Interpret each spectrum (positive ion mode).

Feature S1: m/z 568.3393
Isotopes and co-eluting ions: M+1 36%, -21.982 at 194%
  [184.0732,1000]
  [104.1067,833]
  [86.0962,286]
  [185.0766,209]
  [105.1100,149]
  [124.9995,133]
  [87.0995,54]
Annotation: C30H51NO7P+; most likely C30H50NO7P as [M+H]+. No structure assigned. Class: Glycerophospholipids. (p = 0.86). Observed at 325 s. CE 35.

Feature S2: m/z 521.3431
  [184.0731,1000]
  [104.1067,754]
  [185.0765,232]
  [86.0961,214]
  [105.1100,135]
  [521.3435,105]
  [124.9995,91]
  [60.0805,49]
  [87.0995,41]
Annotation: Likely the lipid LPC 18:2 (C26H50NO7P, [M+H]+). What was isolated is the M+1 isotope of that ion. (p = 0.83). Observed at 327 s. CE 35.

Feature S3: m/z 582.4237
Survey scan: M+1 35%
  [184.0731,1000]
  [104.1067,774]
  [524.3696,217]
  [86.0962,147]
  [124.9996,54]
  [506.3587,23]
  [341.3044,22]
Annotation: Small ions: 104.1067 C5H14NO+, 86.0962 C5H12N+. Possible markers: 104.1067 (choline). Observed at 327 s. CE 35.

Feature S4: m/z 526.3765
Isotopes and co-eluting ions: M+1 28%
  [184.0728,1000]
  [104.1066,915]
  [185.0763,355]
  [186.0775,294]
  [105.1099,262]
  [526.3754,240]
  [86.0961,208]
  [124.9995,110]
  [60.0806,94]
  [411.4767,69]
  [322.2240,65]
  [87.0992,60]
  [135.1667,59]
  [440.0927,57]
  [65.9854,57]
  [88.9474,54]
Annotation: Small ions: 104.1066 C5H14NO+, 86.0961 C5H12N+, 60.0806 C3H10N+. Possible markers: 104.1066 (choline). Observed at 329 s. CE 35.

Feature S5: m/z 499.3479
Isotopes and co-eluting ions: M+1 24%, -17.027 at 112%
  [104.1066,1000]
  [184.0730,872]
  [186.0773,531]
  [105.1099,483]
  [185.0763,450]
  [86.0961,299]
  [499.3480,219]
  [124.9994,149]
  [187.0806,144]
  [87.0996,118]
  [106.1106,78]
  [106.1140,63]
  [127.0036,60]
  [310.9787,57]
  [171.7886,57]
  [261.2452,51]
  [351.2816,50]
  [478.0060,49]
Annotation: Small ions: 104.1066 C5H14NO+, 86.0961 C5H12N+. Possible markers: 104.1066 (choline). Observed at 329 s. CE 35.

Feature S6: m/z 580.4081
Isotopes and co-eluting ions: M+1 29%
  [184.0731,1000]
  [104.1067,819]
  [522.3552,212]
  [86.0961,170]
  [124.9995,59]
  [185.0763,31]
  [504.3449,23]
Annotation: Ion formula probably C28H59N3O7P+. Class: Glycerophospholipids. (p = 0.74). Observed at 329 s. CE 35.

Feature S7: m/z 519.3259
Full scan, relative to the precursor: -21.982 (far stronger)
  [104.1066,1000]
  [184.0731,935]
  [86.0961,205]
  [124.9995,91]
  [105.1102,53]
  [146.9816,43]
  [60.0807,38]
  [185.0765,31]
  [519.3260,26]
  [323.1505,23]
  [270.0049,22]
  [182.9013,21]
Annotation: Likely the lipid LPC 18:3 (C26H48NO7P, [M+H]+). What was isolated is the M+1 isotope of that ion. (p = 0.76). Observed at 329 s. CE 35.

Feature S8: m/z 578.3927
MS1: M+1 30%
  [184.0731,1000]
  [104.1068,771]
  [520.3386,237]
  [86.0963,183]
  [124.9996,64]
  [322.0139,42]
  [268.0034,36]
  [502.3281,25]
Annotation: Small ions: 104.1068 C5H14NO+, 86.0963 C5H12N+. Possible markers: 104.1068 (choline). Tentative formulas, best first: C28H57N3O7P+ (score 0.14, explains 83%). Observed at 329 s. CE 35.

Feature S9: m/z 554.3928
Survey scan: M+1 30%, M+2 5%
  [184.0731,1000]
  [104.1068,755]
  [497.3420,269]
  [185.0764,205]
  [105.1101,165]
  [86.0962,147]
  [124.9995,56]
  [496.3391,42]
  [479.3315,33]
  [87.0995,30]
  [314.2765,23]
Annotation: C26H57N3O7P+; most likely C26H53N2O7P as [M+NH4]+. No structure assigned. (p = 0.70). Observed at 330 s. CE 35.

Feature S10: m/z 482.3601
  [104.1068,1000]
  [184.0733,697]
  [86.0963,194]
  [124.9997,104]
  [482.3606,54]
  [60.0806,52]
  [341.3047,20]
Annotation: Likely the lipid LPC O-16:0 (C24H52NO6P, [M+H]+). (p = 0.83) The spectrum may be mixed. Observed at 331 s. CE 35.

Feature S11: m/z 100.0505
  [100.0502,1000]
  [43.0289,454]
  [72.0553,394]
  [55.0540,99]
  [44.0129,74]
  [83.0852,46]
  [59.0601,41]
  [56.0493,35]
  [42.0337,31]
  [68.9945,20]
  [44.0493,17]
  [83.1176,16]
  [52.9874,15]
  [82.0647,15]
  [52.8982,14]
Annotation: Losses from the precursor: CO to 72.0553. C3H6N3O+; most likely C3H5N3O as [M+H]+. No structure assigned. (p = 0.88). Observed at 332 s. CE 35.

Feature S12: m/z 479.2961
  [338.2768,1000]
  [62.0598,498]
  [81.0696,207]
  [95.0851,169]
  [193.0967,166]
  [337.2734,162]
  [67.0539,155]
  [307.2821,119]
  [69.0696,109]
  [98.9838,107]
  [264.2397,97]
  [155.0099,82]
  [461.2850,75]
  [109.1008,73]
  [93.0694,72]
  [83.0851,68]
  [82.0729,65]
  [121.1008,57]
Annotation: Losses from the precursor: C2H8NO4P to 338.2768. Ion formula C23H45NO7P+; adduct and structure open. Class: Glycerophospholipids. What was isolated is the M+1 isotope of that ion. (p = 0.95). Observed at 336 s. CE 35.

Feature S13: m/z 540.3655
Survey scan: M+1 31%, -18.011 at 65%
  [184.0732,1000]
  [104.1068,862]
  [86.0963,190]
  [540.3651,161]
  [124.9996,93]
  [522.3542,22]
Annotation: C26H55NO8P+; most likely C26H54NO8P as [M+H]+. No structure assigned. Class: Glycerophospholipids. (p = 0.94). Observed at 337 s. CE 35.

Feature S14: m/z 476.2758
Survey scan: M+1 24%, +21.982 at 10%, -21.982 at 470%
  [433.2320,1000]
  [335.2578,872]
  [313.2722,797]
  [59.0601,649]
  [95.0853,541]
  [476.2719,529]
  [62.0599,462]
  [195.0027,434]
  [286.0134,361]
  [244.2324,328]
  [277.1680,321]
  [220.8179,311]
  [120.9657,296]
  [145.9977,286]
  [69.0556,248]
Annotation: Small ions: 95.0853 C7H11+, 62.0599 C2H8NO+, 59.0601 C2H7N2+. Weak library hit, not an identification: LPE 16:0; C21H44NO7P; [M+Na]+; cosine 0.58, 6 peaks. Observed at 338 s. CE 35.

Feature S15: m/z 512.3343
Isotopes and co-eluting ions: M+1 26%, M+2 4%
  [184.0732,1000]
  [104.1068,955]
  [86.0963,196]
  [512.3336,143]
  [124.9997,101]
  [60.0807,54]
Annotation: Tentatively the lipid LPC 16:0;O (C24H50NO8P, [M+H]+). (p = 0.99). Observed at 340 s. CE 35.

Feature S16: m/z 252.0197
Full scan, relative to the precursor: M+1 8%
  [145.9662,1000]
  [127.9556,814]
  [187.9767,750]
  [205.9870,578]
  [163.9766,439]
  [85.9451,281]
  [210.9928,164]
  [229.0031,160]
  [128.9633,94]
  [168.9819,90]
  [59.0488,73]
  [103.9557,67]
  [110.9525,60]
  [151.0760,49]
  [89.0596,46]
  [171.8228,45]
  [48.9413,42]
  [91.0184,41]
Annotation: Reads as inorganic or metal-containing ion. (p = 0.80). Observed at 340 s. CE 35.

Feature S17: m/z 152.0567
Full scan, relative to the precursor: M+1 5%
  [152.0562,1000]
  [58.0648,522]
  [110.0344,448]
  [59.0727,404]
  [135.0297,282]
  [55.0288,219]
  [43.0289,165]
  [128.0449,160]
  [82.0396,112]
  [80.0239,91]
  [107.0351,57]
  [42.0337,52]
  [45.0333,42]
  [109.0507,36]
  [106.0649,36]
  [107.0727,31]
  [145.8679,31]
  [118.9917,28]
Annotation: Losses from the precursor: NH3 to 135.0297, CH3NO to 107.0351. Ion formula C5H6N5O+; adduct and structure open. Class: Imidazopyrimidines. May be an in-source fragment. (p = 1.00). Observed at 341 s. CE 35.

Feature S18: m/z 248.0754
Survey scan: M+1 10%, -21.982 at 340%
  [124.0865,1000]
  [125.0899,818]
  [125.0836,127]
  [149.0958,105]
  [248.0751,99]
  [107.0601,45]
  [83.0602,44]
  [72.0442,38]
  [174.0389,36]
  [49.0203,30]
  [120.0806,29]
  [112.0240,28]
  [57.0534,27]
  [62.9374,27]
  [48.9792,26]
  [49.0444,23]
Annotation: [M+Na]+ of C8H11N5O3; best candidate, uncertain: Acyclovir, Nc1nc(O)c2ncn(COCCO)c2n1. (p = 0.68). Observed at 342 s. CE 35.
Possible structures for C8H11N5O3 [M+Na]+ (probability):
- 68% Acyclovir, Nc1nc(O)c2ncn(COCCO)c2n1
- 32% other

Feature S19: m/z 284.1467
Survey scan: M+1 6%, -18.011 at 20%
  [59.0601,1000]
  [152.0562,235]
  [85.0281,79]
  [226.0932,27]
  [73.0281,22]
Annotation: Small ions: 85.0281 C4H5O2+, 59.0601 C2H7N2+. Observed at 342 s. CE 35.

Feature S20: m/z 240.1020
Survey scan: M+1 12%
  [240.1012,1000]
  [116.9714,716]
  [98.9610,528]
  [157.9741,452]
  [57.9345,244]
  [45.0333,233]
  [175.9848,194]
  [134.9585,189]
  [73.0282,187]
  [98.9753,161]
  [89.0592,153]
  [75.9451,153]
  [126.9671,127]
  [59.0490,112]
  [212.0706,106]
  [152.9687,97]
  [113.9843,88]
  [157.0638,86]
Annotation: Losses from the precursor: C2H4 to 212.0706. Small ions: 157.0638 C11H9O+, 89.0592 C4H9O2+, 73.0282 C3H5O2+, 59.0490 C3H7O+, 45.0333 C2H5O+. Possible markers: 89.0592 (polyethylene glycol unit). Observed at 342 s. CE 35.

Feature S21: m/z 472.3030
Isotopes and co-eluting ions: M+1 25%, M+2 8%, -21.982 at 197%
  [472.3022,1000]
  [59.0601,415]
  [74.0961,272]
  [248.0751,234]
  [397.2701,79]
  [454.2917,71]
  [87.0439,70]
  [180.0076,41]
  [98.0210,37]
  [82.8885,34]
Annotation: Losses from the precursor: H2O to 454.2917, C2H5NO2 to 397.2701. Ion formula C26H43NNaO5+; adduct and structure open. Observed at 343 s. CE 35.

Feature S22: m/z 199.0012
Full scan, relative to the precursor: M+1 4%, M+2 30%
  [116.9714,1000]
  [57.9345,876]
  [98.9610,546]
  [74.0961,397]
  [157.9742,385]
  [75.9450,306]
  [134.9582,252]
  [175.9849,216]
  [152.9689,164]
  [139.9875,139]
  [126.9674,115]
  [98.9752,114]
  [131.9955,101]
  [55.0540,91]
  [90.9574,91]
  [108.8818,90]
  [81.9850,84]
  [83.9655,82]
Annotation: Reads as inorganic or metal-containing ion. (p = 0.80). Observed at 346 s. CE 35.

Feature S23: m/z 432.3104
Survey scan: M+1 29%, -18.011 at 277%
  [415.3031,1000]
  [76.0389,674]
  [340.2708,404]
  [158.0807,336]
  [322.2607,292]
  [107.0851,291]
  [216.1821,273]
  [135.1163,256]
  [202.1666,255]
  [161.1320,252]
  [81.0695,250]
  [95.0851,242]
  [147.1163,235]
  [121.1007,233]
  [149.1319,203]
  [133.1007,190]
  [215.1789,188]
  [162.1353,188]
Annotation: Ion formula probably C26H42NO4+. (p = 0.90). Observed at 346 s. CE 35.

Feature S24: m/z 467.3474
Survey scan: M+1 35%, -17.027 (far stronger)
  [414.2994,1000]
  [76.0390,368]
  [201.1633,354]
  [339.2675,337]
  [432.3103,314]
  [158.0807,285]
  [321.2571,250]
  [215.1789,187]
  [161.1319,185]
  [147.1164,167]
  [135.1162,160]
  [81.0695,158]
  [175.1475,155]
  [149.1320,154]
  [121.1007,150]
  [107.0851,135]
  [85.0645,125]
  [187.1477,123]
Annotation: Likely Glycoursodeoxycholic acid, CC(CCC(=O)NCC(=O)O)C1CCC2C3C(O)CC4CC(O)CCC4(C)C3CCC12C or a close isomer (C26H43NO5, [M+NH4]+). (p = 0.81). Observed at 346 s. CE 35.

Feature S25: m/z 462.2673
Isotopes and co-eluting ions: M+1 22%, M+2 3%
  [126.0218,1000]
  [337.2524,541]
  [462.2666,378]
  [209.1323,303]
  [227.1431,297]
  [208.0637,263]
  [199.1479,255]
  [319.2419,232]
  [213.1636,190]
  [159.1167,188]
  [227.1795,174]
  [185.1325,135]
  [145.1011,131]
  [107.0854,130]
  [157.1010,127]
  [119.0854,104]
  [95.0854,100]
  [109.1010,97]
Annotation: Ion formula probably C26H40NO4S+. (p = 0.64). Observed at 347 s. CE 35.

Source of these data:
Organism: Homo sapiens
MS platform: Thermo Orbitrap Fusion Lumos Tribrid
Study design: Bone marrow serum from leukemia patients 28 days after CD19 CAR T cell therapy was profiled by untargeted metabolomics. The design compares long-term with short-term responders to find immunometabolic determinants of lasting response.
Method: HILIC positive
Material: bone marrow serum
Time: day 28 after CAR T infusion
Treatment: CD19 CAR T cell therapy
Clinical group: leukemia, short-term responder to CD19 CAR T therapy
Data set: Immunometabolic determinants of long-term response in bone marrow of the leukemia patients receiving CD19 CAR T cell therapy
